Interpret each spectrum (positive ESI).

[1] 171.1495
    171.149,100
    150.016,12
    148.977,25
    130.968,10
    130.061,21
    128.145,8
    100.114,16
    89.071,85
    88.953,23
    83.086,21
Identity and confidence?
Likely formula C9H18N2O ([M+H]+, ion C9H19N2O+). Elutes at 4.6 min.

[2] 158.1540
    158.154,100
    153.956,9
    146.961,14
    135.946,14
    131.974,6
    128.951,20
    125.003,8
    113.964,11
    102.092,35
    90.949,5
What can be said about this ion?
Best ion formula, uncertain: C9H20NO+. Elutes at 4.6 min.

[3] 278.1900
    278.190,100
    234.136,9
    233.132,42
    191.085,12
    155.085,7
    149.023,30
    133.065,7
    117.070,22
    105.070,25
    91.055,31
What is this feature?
The ion is C20H24N+. Likely class: Dibenzocycloheptenes. (p = 1.00). Elutes at 4.7 min.
Fragment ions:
  278.190 C20H24N+ precursor
  191.085 C15H11+ (loss of C5H13N)
  155.085 C12H11+ (loss of C8H13N)
  117.070 C9H9+ (loss of C11H15N)
  105.070 C8H9+ (loss of C12H15N)
  91.055 C7H7+ (loss of C13H17N)

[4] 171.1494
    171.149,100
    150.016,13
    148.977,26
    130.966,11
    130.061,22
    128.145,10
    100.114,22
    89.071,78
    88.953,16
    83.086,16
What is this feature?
Likely formula C9H18N2O ([M+H]+, ion C9H19N2O+). Elutes at 4.7 min.

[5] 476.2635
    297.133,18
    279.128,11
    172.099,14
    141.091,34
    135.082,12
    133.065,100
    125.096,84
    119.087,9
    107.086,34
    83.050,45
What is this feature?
By mass alone: 125.096 C8H13O+, 107.086 C8H11+, 83.050 C5H7O+. Elutes at 4.7 min.

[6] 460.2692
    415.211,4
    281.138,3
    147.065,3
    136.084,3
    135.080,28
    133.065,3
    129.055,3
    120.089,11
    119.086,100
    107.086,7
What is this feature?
Best ion formula, uncertain: C26H38NO6+. A better scan would help confirm this. (p = 0.86). Elutes at 4.7 min.
Fragment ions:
  135.080 C9H11O+
  119.086 C9H11+
  107.086 C8H11+

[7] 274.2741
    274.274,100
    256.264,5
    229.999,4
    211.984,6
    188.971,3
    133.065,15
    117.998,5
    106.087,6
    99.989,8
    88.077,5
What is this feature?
The ion is C16H36NO2+. Elutes at 4.8 min.

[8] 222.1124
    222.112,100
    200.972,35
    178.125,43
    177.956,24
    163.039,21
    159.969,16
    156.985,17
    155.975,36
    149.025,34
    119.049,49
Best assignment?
Best ion formula, uncertain: C12H16NO3+. Elutes at 4.8 min.

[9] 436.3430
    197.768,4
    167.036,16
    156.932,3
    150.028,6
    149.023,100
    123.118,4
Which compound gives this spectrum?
Likely formula C26H42O4 ([M+NH4]+, ion C26H46NO4+). Likely class: Benzene and substituted derivatives. (p = 0.84). Elutes at 4.8 min.
Fragment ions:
  149.023 C8H5O3+
Chance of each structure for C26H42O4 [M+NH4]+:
  Dinonyl phthalate, CCCCCCCCCOC(=O)c1ccccc1C(=O)OCCCCCCCCC 0.10
  dinonan-2-yl benzene-1,3-dicarboxylate, CCCCCCCC(C)OC(=O)c1cccc(C(=O)OC(C)CCCCCCC)c1 0.03
  Di(2,6-dimethyl-4-heptyl) phthalate, CC(C)CC(CC(C)C)OC(=O)c1ccccc1C(=O)OC(CC(C)C)CC(C)C 0.03
  something else 0.84

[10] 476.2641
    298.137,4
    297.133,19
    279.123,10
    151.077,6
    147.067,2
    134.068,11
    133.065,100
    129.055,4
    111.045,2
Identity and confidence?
Best ion formula, uncertain: C26H38NO7+. (p = 0.52). Elutes at 4.8 min.
Fragment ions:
  297.133 C15H21O6+ (loss of C11H17NO)
  279.123 C15H19O5+ (loss of C11H19NO2)
  133.065 C9H9O+
  129.055 C6H9O3+

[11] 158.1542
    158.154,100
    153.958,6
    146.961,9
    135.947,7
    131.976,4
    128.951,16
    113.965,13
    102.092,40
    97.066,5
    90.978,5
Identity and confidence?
Likely formula C9H19NO ([M+H]+, ion C9H20NO+). Elutes at 4.8 min.

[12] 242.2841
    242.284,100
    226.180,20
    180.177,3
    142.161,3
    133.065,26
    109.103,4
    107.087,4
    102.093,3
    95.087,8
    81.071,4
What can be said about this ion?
The ion is C16H36N+. A better scan would help confirm this. Elutes at 4.8 min.

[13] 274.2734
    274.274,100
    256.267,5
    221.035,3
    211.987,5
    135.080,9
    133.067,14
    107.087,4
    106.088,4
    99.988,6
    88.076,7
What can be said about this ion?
Best ion formula, uncertain: C16H36NO2+. A better scan would help confirm this. Elutes at 4.9 min.

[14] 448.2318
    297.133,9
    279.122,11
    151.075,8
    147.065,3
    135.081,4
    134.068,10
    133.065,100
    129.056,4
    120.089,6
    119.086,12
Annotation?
Likely formula C24H30O7 ([M+NH4]+, ion C24H34NO7+). (p = 0.77). Elutes at 4.9 min.
Fragment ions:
  297.133 C15H21O6+ (loss of C9H13NO)
  279.122 C15H19O5+ (loss of C9H15NO2)
  151.075 C9H11O2+
  133.065 C9H9O+
  119.086 C9H11+

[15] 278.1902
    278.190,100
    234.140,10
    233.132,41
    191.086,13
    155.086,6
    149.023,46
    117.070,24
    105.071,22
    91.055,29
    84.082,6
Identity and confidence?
The ion is C20H24N+. A better scan would help confirm this. (p = 0.97). Elutes at 4.9 min.
Fragment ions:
  278.190 C20H24N+ precursor
  233.132 C18H17+ (loss of C2H7N)
  191.086 C15H11+ (loss of C5H13N)
  155.086 C12H11+ (loss of C8H13N)
  117.070 C9H9+ (loss of C11H15N)
  91.055 C7H7+ (loss of C13H17N)

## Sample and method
Listed for the study as a whole: Homo sapiens, environmental samples
Acquired on: Orbitrap (Q-Exactive)
Preparation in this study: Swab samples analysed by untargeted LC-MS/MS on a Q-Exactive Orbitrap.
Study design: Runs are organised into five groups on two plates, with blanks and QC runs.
Material: swab
